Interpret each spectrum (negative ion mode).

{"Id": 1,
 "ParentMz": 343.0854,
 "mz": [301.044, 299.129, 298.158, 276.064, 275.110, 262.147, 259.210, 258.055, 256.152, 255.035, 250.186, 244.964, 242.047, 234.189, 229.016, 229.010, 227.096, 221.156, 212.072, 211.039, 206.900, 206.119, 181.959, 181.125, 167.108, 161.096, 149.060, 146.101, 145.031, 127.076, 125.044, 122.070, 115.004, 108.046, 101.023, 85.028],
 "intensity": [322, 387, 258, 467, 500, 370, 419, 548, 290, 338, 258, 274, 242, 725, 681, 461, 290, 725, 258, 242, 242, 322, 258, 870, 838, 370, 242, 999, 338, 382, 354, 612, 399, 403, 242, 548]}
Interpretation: The ion is C15H19O7S-. A better scan would help confirm this. Eluted at 364 s. Collision energy 15.

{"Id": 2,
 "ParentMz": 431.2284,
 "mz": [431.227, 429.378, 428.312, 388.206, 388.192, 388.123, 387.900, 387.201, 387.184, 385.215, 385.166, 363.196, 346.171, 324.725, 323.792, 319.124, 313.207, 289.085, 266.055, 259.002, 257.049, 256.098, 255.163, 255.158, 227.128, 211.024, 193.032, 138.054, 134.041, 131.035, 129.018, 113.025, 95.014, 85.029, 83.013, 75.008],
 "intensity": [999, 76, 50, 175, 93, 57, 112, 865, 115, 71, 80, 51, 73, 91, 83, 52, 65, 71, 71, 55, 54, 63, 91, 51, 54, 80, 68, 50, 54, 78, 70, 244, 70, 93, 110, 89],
 "ann": ["C21H35O9- (precursor)", "", "", "", "", "", "", "C19H31O8- (C2H4O lost)", "", "", "", "", "", "", "", "", "", "", "", "", "", "", "", "", "C12H19O4-", "C9H7O6-", "", "", "", "C5H7O4-", "", "C5H5O3-", "C5H3O2-", "C4H5O2-", "C4H3O2-", "C2H3O3-"]}
Interpretation: Tentative composition C21H35O9-. A better scan would help confirm this. Eluted at 371 s. Collision energy 15.

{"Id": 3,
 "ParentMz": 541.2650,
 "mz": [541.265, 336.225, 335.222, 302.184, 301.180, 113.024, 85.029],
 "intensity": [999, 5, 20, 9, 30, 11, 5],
 "ann": ["C27H41O11- (precursor)", "", "C20H31O4-", "", "C19H25O3-", "C5H5O3-", "C4H5O2-"]}
Interpretation: Likely formula C25H38O9 ([M+CH3COO]-, ion C27H41O11-). Another ion of the same compound would help confirm this. Eluted at 381 s. Collision energy 15.

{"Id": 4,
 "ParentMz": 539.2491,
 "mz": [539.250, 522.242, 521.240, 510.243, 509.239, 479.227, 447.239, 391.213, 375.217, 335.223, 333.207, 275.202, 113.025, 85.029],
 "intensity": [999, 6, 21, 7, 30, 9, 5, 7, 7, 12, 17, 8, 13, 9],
 "ann": ["C27H39O11- (precursor)", "", "C27H37O10- (H2O lost)", "", "C26H37O10- (CH2O lost)", "C25H35O9- (C2H4O2 lost)", "C25H35O7- (C2H4O4 lost)", "C22H31O6-", "C22H31O5-", "C20H31O4-", "C20H29O4-", "C18H27O2-", "C5H5O3-", "C4H5O2-"]}
Interpretation: Tentative composition C27H39O11-. Another ion of the same compound would help confirm this. Eluted at 374 s. Collision energy 15.

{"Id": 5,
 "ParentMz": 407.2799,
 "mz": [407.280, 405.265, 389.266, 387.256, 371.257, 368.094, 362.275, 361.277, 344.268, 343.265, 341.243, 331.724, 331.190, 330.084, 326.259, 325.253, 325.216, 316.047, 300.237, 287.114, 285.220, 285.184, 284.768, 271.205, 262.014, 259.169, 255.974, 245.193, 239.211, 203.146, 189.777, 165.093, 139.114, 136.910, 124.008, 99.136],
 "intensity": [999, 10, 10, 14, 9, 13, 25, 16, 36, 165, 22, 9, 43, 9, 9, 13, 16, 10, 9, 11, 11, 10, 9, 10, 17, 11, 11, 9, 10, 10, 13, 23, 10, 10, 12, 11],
 "ann": ["C24H39O5- (precursor)", "", "", "", "C24H35O3- (2 H2O lost)", "", "", "C23H37O3- (CH2O2 lost)", "", "C23H35O2- (CH2O2 + H2O lost)", "", "", "", "", "", "C23H33O- (CH6O4 lost)", "C22H29O2- (C2H10O3 lost)", "", "", "", "", "", "", "C19H27O-", "", "C17H23O2-", "", "C17H25O-", "", "C14H19O-", "", "C10H13O2-", "C9H15O-", "", "", ""]}
Interpretation: Tentative composition C24H39O5-. Class: Steroids and steroid derivatives. Eluted at 366 s. Collision energy 15.

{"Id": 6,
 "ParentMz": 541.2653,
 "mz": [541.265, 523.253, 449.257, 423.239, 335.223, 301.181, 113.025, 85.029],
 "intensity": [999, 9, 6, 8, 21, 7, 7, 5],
 "ann": ["C27H41O11- (precursor)", "C27H39O10- (H2O lost)", "C25H37O7- (C2H4O4 lost)", "C23H35O7-", "C20H31O4-", "C19H25O3-", "C5H5O3-", "C4H5O2-"]}
Interpretation: Tentative composition C27H41O11-. A better scan would help confirm this. Eluted at 361 s. Collision energy 15.

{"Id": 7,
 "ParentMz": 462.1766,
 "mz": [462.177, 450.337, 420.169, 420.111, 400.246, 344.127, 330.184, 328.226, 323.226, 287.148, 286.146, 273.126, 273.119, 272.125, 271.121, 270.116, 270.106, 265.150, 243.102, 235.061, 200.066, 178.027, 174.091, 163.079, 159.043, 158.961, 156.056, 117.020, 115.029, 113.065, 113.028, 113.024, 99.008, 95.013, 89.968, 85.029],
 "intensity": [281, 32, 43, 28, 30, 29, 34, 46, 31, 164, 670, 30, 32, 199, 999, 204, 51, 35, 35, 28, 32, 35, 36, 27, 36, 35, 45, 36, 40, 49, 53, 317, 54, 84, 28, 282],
 "ann": ["C23H28NO9- (precursor)", "", "C21H26NO8- (C2H2O lost)", "", "", "", "", "", "", "", "C17H20NO3-", "", "", "", "", "C16H16NO3-", "", "", "", "", "", "", "", "", "", "", "", "", "", "", "", "C5H5O3-", "C4H3O3-", "C5H3O2-", "", "C4H5O2-"]}
Interpretation: Tentative composition C23H28NO9-. Eluted at 376 s. Collision energy 15.

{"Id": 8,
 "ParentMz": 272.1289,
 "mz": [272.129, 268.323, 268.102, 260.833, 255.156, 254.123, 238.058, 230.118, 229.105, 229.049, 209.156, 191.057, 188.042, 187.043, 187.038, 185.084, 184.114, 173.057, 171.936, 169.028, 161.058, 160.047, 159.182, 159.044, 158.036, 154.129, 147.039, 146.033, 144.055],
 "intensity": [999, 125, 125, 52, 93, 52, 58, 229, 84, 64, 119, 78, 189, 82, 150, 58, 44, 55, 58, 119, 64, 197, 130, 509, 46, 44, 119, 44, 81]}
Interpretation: Tentative composition C16H18NO3-. Eluted at 388 s. Collision energy 15.

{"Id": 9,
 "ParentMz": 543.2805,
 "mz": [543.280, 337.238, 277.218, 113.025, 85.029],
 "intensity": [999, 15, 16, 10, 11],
 "ann": ["C27H43O11- (precursor)", "C20H33O4-", "C18H29O2-", "C5H5O3-", "C4H5O2-"]}
Interpretation: Tentative composition C27H43O11-. Eluted at 369 s. Collision energy 15.

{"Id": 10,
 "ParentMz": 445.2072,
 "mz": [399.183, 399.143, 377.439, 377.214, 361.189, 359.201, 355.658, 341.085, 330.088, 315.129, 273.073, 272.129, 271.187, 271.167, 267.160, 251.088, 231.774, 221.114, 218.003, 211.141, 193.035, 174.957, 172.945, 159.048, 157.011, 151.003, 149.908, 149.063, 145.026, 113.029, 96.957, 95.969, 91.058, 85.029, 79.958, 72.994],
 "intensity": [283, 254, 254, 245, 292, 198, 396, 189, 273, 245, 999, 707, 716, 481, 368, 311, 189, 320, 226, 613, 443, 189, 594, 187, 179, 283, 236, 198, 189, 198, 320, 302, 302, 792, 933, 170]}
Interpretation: Tentative composition C21H33O10-. A better scan would help confirm this. Much of the strong signal is not assigned to this ion. Eluted at 367 s. Collision energy 15.

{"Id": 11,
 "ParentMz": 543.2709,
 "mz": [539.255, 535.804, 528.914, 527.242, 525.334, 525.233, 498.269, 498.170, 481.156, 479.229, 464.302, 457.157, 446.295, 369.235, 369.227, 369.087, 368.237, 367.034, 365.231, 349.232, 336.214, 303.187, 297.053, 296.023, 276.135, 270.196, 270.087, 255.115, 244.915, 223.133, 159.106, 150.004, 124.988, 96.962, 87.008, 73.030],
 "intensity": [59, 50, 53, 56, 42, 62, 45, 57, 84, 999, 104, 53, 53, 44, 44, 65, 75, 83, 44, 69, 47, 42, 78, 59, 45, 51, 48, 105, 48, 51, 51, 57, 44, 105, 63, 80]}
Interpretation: Not annotated. Eluted at 384 s. Collision energy 15.

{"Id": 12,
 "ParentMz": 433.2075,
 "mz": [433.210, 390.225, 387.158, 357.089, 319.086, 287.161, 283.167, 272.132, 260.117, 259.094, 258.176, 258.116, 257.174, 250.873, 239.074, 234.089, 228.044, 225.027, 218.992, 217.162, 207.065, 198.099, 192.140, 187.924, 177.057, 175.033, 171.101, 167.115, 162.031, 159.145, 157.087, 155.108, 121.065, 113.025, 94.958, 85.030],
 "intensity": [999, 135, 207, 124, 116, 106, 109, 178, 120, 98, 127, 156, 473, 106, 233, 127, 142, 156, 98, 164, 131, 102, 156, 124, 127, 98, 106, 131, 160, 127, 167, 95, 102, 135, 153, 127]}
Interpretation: The ion is C20H33O10-. A better scan would help confirm this. Eluted at 385 s. Collision energy 15.

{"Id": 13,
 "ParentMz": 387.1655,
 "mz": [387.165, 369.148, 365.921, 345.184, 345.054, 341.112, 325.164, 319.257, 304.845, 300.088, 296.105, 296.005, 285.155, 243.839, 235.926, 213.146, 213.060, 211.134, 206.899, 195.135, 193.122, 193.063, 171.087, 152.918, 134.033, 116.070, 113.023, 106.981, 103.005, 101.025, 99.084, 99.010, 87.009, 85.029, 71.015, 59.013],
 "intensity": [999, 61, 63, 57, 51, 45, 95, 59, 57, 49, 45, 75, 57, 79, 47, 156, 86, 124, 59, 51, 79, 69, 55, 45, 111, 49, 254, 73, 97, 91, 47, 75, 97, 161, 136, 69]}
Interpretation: Tentative composition C18H27O9-. Eluted at 359 s. Collision energy 15.

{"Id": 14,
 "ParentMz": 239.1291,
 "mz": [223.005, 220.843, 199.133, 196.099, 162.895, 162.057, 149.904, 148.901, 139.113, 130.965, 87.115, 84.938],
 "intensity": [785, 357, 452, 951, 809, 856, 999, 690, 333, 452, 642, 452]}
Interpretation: Tentative composition C13H19O4-. A better scan would help confirm this. Much of the strong signal is not assigned to this ion. Eluted at 359 s. Collision energy 15.

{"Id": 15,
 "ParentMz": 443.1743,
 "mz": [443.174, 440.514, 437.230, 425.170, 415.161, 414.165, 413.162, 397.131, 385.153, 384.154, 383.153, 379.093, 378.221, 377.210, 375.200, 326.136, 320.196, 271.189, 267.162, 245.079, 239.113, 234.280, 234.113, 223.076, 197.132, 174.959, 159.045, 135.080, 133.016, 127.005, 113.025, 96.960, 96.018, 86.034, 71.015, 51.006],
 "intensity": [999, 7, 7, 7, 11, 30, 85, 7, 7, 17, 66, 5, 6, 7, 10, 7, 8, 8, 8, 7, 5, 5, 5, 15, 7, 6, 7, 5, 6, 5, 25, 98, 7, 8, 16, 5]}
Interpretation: Losses from the precursor: CH2O to 413.162, C2H4O2 to 383.153. Ranked ion formulas (unconfirmed): C22H27N4O4S- 0.16. Eluted at 358 s. Collision energy 15.

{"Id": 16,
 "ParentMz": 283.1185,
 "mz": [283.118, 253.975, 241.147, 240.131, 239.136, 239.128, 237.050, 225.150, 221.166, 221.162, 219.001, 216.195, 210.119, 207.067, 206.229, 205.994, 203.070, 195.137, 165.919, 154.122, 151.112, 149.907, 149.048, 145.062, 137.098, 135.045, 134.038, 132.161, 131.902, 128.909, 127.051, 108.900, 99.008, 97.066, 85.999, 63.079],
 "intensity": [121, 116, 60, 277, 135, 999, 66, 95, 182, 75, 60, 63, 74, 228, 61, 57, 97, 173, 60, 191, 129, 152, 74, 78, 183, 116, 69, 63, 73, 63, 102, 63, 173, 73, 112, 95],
 "ann": ["C14H19O6- (precursor)", "", "", "", "", "C13H19O4- (CO2 lost)", "", "", "", "", "", "", "", "C11H11O4- (C3H8O2 lost)", "", "", "", "", "", "", "C10H15O-", "", "", "", "C9H13O-", "C8H7O2-", "", "", "", "", "", "", "C4H3O3-", "C6H9O-", "", ""]}
Interpretation: Tentative composition C14H19O6-. Eluted at 357 s. Collision energy 15.

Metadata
MS platform: Waters SYNAPT G2-S
